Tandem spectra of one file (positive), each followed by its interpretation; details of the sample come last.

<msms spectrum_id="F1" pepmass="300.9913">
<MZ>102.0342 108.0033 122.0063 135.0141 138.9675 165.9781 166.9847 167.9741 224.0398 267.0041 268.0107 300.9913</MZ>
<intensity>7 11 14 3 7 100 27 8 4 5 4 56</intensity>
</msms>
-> Formula candidates: C10H6FN2O6S+ (73% of fragment height). Top candidate: [M+H]+ of C10H5FN2O6S. If C10H6FN2O6S+: fragments: 138.9675 C2FO6+, 122.0063 C6H4NS+, 102.0342 C7H4N+. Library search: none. Retention time: 547 s. Energy setting: 15.

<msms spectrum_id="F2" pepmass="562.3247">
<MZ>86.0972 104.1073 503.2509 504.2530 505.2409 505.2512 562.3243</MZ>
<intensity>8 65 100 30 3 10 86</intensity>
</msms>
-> No confident formula. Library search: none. Retention time: 575 s. Energy setting: 15.

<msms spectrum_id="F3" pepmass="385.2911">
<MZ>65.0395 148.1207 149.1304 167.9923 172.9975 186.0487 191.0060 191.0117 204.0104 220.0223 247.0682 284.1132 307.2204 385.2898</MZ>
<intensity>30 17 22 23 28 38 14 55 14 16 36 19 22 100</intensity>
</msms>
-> No confident formula. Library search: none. Retention time: 580 s. Energy setting: 15.

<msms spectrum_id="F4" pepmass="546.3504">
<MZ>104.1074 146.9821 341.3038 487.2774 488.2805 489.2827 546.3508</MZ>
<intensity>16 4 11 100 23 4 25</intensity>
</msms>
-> The ion is C26H54NNaO7P+. A better scan would help confirm this. Retention time: 574 s. Energy setting: 15.

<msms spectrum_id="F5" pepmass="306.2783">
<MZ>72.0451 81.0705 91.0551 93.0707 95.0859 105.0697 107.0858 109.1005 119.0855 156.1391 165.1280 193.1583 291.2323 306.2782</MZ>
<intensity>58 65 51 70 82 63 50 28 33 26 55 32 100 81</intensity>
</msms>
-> No confident formula. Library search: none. Retention time: 586 s. Energy setting: 15.

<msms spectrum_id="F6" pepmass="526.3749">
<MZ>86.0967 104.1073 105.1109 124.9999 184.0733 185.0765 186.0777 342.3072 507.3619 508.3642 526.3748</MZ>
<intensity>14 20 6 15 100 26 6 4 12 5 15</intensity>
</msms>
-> The ion is C26H55NO7P+. Likely class: Glycerophospholipids. The selected precursor is its M+2 isotope peak. (p = 0.91). Retention time: 575 s. Energy setting: 15.

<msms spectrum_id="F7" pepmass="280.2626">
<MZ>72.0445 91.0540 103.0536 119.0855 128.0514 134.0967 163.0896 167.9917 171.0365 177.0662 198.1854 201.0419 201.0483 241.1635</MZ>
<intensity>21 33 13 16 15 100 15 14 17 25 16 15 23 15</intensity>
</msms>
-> Ion formula probably C18H34NO+. Much of the strong signal is not assigned to this ion. Retention time: 578 s. Energy setting: 15.

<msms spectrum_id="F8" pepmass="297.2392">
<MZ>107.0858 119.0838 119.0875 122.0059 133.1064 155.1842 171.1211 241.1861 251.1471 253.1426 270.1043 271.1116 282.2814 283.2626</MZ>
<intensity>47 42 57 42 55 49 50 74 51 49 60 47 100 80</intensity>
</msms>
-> No confident formula. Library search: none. Retention time: 579 s. Energy setting: 15.

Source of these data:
Mass spectrometer: Waters SYNAPT G2-S
